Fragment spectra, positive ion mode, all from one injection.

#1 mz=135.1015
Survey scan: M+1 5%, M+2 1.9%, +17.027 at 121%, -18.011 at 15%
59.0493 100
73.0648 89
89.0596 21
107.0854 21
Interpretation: Neutral losses: C2H6O to 89.0596. Fragments: 73.0648 C4H9O+, 59.0493 C3H7O+. [M+H]+ of C6H14O3; best candidate, uncertain: Diglyme, COCCOCCOC. Class: Organooxygen compounds. Estimated probability 0.54. tR 1547 s. Energy setting: 40.
Ranked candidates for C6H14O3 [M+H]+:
Diglyme, COCCOCCOC (54%)
1,2,6-Hexanetriol, OCCCCC(O)CO (7%)
not listed (39%)

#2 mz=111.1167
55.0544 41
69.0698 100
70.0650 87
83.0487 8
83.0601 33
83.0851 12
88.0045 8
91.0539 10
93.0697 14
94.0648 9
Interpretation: Neutral losses: C3H6 to 69.0698, C4H8 to 55.0544. Small ions: 83.0851 C6H11+, 69.0698 C5H9+, 55.0544 C4H7+. The spectrum may be mixed. tR 1547 s. Energy setting: 40.

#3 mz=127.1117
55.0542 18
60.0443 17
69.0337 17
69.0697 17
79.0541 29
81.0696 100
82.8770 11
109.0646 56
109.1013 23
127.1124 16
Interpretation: Neutral losses: C2H6O to 81.0696. C8H15O+; most likely C8H14O as [M+H]+. No structure assigned. Estimated probability 0.88. The spectrum may be mixed. tR 1548 s. Energy setting: 40.

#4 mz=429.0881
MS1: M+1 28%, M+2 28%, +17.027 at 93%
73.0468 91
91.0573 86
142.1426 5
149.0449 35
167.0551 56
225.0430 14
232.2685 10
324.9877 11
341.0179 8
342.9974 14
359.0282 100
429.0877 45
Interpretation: Likely siloxane background ion. Estimated probability 0.95. tR 1548 s. Energy setting: 40.

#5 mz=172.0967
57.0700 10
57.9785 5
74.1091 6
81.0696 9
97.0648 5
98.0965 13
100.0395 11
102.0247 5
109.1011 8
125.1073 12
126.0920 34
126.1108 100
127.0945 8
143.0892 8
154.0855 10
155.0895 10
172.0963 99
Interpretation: Neutral losses: CH2O2 to 126.0920. Composition C8H14NO3+; not identified further. The spectrum may be mixed. tR 1548 s. Energy setting: 40.

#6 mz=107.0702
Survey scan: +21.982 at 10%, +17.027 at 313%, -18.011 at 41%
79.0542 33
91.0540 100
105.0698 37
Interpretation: C4H11O3+; most likely C4H10O3 as [M+H]+. No structure assigned. Much of the strong signal is not assigned to this ion. tR 1549 s. Energy setting: 40.

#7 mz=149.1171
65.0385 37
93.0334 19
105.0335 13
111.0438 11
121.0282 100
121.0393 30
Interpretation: Ion formula probably C7H17O3+. The spectrum may be mixed. tR 1550 s. Energy setting: 40.

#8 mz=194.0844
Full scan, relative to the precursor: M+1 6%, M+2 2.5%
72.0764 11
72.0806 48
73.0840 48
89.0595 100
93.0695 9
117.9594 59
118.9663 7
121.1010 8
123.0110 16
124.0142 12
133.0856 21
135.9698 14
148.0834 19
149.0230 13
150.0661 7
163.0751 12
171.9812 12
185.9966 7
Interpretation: Ion formula probably C7H16NO3S+. Much of the strong signal is not assigned to this ion. tR 1550 s. Energy setting: 40.

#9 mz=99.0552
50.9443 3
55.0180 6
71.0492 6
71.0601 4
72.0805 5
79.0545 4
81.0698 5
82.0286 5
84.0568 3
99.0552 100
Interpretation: Neutral losses: NH3 to 82.0286, CO to 71.0601. C4H7N2O+; most likely C4H6N2O as [M+H]+. No structure assigned. The spectrum may be mixed. tR 1551 s. Energy setting: 40.

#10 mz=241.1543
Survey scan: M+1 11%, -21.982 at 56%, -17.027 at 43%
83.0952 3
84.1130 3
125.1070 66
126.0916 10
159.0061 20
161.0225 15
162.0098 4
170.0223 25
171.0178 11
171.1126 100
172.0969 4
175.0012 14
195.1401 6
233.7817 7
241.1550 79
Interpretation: Ion formula probably C12H21N2O3+. Another ion of the same compound would help confirm this. Estimated probability 0.83. tR 1551 s. Energy setting: 40.

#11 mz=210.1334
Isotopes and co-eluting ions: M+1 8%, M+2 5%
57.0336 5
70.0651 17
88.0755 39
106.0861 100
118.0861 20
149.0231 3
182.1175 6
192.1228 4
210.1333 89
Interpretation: Likely bis-tris, OCCN(CCO)C(CO)(CO)CO or a close isomer (C8H19NO5, [M+H]+). Class: Organonitrogen compounds. Estimated probability 0.81. tR 1552 s. Energy setting: 40.
Ranked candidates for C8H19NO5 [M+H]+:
bis-tris, OCCN(CCO)C(CO)(CO)CO (44%)
not listed (56%)

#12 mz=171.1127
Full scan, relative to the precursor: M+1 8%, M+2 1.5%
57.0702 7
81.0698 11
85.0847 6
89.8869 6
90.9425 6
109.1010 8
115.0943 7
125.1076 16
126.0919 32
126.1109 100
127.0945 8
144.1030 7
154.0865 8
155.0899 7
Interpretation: Neutral losses: CH3NO to 126.0919, CH2O2 to 125.1076. C8H15N2O2+; most likely C8H14N2O2 as [M+H]+. No structure assigned. Much of the strong signal is not assigned to this ion. tR 1552 s. Energy setting: 40.

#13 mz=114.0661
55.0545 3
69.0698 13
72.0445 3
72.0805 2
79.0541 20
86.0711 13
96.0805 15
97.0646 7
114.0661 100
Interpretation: Neutral losses: CO to 86.0711. Ion formula probably C4H8N3O+. The call may need more than this one scan. The spectrum may be mixed. tR 1553 s. Energy setting: 40.

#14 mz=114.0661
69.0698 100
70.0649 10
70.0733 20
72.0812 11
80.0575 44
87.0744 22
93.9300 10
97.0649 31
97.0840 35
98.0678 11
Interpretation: Small ions: 97.0649 C6H9O+, 70.0649 C4H8N+, 69.0698 C5H9+. The spectrum may be mixed. tR 1553 s. Energy setting: 40.

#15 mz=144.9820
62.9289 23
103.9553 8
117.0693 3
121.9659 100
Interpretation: Likely inorganic or metal-containing ion. Estimated probability 0.80. tR 1554 s. Energy setting: 40.

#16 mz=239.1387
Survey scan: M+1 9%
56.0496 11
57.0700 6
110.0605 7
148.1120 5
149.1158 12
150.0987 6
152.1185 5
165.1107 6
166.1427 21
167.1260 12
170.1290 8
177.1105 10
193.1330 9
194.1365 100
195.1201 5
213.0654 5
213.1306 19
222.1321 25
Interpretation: Composition C12H19N2O3+; not identified further. Another ion of the same compound would help confirm this. Much of the strong signal is not assigned to this ion. tR 1554 s. Energy setting: 40.

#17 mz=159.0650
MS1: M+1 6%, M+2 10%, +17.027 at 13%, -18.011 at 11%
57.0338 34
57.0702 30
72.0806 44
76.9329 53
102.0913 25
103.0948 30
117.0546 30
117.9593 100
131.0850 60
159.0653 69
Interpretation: Neutral losses: C2H2O to 117.0546. Main product ions: 117.0546 C5H9O3+, 57.0702 C4H9+, 57.0338 C3H5O+. Ion formula probably C7H11O4+. May be an in-source fragment. tR 1554 s. Energy setting: 40.

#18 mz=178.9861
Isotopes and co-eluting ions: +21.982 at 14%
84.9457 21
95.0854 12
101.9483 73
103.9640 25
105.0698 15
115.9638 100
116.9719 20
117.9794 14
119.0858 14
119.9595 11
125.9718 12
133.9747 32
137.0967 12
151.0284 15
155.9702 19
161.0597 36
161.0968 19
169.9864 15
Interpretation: Likely inorganic or metal-containing ion. Estimated probability 0.80. tR 1555 s. Energy setting: 40.

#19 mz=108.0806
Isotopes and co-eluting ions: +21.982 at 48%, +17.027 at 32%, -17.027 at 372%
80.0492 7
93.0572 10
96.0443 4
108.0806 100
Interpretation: Neutral losses: C2H4 to 80.0492. C7H10N+; most likely C7H9N as [M+H]+. No structure assigned. Estimated probability 0.87. tR 1555 s. Energy setting: 40.
Ranked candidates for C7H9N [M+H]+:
3-ethylpyridine, CCc1cccnc1 (22%)
2-ethylpyridine, CCc1ccccn1 (10%)
4-Methylaniline, Cc1ccc(N)cc1 (5%)
4-ethylpyridine, CCc1ccncc1 (4%)
o-Toluidine, Cc1ccccc1N (3%)
not listed (56%)

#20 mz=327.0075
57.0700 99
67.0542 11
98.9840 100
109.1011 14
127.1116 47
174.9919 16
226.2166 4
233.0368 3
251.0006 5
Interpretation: Ion formula probably C9H19Cl3O4P+. Estimated probability 0.62. The spectrum may be mixed. tR 1556 s. Energy setting: 40.

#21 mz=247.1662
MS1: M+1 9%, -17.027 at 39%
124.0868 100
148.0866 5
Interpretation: Fragments: 148.0866 C8H10N3+, 124.0868 C6H10N3+. Ion formula probably C12H19N6+. Estimated probability 0.74. tR 1556 s. Energy setting: 40.

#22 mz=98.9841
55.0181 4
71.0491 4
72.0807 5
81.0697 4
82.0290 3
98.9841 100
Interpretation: Ion formula probably C2H4KO2+. May be an in-source fragment. The spectrum may be mixed. tR 1557 s. Energy setting: 40.

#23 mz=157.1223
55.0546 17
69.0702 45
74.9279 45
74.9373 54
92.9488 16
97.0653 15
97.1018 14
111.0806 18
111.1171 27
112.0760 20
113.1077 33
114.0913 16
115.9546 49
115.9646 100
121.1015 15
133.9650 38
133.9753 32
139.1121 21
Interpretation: Assigned ions: 111.1171 C8H15+, 69.0702 C5H9+. C9H17O2+; most likely C9H16O2 as [M+H]+. No structure assigned. Much of the strong signal is not assigned to this ion. The spectrum may be mixed. tR 1559 s. Energy setting: 40.

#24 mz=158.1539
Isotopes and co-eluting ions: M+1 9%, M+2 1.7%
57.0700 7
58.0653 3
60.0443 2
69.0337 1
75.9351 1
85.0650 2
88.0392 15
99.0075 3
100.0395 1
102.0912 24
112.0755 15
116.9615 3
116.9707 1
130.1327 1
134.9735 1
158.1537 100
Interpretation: Neutral losses: C4H8 to 102.0912. Main product ions: 102.0912 C5H12NO+, 85.0650 C5H9O+, 69.0337 C4H5O+, 60.0443 C2H6NO+, 58.0653 C3H8N+, 57.0700 C4H9+. C9H20NO+; most likely C9H19NO as [M+H]+. No structure assigned. tR 1559 s. Energy setting: 40.

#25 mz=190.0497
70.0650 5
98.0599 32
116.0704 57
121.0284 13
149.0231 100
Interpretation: Ion formula probably C10H8NO3+. Estimated probability 0.86. The spectrum may be mixed. tR 1559 s. Energy setting: 40.

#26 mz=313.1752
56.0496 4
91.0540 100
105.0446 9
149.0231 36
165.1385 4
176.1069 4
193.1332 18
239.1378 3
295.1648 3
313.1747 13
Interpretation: Small ions: 105.0446 C6H5N2+, 91.0540 C7H7+. Tentative formulas, best first: C15H25N2O5+ (85% of fragment height). If right, neutral C15H24N2O5, [M+H]+. The spectrum may be mixed. tR 1560 s. Energy setting: 40.

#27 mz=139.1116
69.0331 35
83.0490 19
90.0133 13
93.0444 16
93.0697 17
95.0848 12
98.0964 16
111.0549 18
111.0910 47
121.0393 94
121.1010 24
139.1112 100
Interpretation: Composition C9H15O+; not identified further. The spectrum may be mixed. tR 1560 s. Energy setting: 40.

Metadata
Instrument: Thermo Q Exactive HF-X Orbitrap
Run type: pooled QC
Method: data-dependent MS/MS, positive mode
This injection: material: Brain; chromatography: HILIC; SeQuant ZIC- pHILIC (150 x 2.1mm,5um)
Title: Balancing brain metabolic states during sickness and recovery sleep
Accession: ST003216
